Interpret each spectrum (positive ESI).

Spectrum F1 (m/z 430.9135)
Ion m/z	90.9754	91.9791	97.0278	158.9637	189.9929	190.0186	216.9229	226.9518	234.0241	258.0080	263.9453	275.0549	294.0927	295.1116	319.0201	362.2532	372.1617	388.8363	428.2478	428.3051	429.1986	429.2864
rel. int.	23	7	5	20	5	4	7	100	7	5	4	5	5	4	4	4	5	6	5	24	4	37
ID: Likely inorganic or metal-containing ion. A better scan would help confirm this. Estimated probability 0.70. It comes off at 9.7 min.

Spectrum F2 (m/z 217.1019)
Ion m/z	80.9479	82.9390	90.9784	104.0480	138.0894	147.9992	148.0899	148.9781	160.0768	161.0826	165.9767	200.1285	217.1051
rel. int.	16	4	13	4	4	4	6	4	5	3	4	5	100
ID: Likely inorganic or metal-containing ion. A better scan would help confirm this. Estimated probability 0.62. It comes off at 9.7 min.

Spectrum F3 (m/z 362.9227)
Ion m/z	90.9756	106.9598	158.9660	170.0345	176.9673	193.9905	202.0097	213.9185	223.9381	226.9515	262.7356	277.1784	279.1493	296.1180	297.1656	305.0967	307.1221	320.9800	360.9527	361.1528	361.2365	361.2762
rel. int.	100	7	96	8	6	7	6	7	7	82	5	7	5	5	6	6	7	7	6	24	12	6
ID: Likely inorganic or metal-containing ion. Estimated probability 0.80. It comes off at 9.7 min.

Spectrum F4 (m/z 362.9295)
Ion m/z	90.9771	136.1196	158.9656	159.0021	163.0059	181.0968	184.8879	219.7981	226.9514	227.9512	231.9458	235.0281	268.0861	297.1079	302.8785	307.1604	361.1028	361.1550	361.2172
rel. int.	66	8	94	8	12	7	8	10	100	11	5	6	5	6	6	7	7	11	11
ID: Likely inorganic or metal-containing ion. Estimated probability 0.80. It comes off at 9.8 min.

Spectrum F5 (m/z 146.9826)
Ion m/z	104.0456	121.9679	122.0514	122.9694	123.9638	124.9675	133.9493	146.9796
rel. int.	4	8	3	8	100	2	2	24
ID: Likely inorganic or metal-containing ion. Estimated probability 0.80. It comes off at 9.8 min.

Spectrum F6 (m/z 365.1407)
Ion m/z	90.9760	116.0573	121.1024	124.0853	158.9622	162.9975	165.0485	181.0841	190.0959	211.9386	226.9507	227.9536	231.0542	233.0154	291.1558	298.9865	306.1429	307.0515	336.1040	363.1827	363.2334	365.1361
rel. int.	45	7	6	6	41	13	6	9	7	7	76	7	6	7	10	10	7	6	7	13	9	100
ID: Small ions: 121.1024 C9H13+. It comes off at 9.9 min.

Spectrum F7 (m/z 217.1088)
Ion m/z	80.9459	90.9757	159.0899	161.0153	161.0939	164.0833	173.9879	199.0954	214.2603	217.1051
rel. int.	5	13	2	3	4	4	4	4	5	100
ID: Likely inorganic or metal-containing ion. A better scan would help confirm this. Estimated probability 0.76. It comes off at 9.9 min.

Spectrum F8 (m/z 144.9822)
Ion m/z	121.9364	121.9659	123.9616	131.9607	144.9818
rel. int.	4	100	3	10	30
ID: Likely inorganic or metal-containing ion. Estimated probability 0.80. It comes off at 9.9 min.

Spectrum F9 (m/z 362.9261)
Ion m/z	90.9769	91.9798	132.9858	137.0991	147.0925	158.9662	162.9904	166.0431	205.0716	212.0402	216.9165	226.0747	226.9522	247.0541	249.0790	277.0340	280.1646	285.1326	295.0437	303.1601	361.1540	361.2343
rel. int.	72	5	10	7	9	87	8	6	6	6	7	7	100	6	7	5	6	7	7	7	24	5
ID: Likely inorganic or metal-containing ion. Estimated probability 0.80. It comes off at 10.0 min.

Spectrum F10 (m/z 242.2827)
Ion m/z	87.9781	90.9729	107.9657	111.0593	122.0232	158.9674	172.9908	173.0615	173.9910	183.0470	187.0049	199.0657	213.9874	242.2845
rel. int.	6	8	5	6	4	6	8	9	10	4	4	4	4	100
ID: Ion formula probably C16H36N+. A better scan would help confirm this. It comes off at 10.0 min.

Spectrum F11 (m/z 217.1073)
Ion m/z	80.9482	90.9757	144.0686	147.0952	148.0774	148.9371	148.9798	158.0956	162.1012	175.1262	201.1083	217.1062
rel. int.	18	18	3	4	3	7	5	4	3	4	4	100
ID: Likely inorganic or metal-containing ion. A better scan would help confirm this. Estimated probability 0.54. It comes off at 10.1 min.

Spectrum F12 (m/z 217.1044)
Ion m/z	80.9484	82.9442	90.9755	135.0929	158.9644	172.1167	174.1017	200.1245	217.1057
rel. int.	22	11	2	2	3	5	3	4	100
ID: Likely inorganic or metal-containing ion. Estimated probability 0.80. It comes off at 10.1 min.

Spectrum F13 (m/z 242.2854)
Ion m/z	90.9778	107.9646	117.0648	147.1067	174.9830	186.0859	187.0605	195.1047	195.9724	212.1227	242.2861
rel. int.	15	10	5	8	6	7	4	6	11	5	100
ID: Ion formula probably C16H36N+. A better scan would help confirm this. It comes off at 10.1 min.

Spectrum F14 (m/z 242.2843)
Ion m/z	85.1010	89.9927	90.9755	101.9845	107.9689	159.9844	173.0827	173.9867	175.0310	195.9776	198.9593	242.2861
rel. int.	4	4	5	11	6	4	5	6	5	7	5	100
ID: Ion formula probably C16H36N+. It comes off at 10.2 min.

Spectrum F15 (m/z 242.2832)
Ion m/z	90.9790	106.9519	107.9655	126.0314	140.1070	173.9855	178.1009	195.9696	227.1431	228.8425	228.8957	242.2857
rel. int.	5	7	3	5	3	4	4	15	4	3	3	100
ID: Ion formula C16H36N+; adduct and structure open. A better scan would help confirm this. It comes off at 10.2 min.

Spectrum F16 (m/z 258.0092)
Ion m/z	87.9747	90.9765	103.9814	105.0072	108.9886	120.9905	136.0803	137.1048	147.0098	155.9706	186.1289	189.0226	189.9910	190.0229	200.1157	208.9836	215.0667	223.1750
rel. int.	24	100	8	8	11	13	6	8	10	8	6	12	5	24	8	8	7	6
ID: Likely inorganic or metal-containing ion. A better scan would help confirm this. Estimated probability 0.64. It comes off at 10.2 min.

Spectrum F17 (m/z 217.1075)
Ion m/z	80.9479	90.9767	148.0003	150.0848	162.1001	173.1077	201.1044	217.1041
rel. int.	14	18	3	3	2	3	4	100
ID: Likely inorganic or metal-containing ion. A better scan would help confirm this. Estimated probability 0.62. It comes off at 10.2 min.

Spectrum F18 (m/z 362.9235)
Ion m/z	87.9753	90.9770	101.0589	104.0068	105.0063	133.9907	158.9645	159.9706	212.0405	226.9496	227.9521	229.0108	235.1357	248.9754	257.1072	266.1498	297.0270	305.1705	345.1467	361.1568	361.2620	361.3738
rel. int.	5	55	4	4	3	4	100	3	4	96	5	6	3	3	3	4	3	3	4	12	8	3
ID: Likely inorganic or metal-containing ion. Estimated probability 0.80. It comes off at 10.2 min.

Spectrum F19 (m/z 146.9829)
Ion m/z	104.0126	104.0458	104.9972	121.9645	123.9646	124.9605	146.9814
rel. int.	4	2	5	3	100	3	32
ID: Likely inorganic or metal-containing ion. Estimated probability 0.80. It comes off at 10.3 min.

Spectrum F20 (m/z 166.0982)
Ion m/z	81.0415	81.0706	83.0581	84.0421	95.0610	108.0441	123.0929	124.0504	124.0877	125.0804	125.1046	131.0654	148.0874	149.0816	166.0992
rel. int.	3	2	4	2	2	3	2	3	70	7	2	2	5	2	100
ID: Ranked ion formulas (unconfirmed): C8H12N3O+ (score 0.80, explains 60%). The first would be C8H11N3O as [M+H]+. Assuming C8H12N3O+: fragments: 148.0874 C8H10N3+, 124.0877 C6H10N3+, 124.0504 C5H6N3O+, 108.0441 C6H6NO+. Mass differences fit C2H2O to 124.0877. It comes off at 10.3 min.

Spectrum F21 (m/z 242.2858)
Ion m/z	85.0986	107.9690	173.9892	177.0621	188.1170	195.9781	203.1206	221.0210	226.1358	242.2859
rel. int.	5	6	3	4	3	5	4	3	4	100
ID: Ion formula probably C16H36N+. A better scan would help confirm this. It comes off at 10.3 min.

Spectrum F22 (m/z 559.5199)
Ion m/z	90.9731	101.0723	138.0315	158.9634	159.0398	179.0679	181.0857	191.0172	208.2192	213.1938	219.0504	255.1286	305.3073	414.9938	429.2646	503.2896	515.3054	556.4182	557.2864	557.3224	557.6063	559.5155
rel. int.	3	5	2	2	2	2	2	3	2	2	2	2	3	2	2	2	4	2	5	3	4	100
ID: Ion formula probably C34H68N2NaO2+. Another ion of the same compound would help confirm this. It comes off at 10.3 min.

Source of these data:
Source: Homo sapiens
Mass spectrometer: impact
Study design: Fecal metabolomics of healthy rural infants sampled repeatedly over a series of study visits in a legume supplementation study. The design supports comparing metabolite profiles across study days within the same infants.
Sample metadata: time: day 18; extract: ethanol-water (9:1); clinical group: healthy; material: feces; method: C18 reverse phase, ESI positive, Maxis Impact HD
Data set: Malawi Legume Study
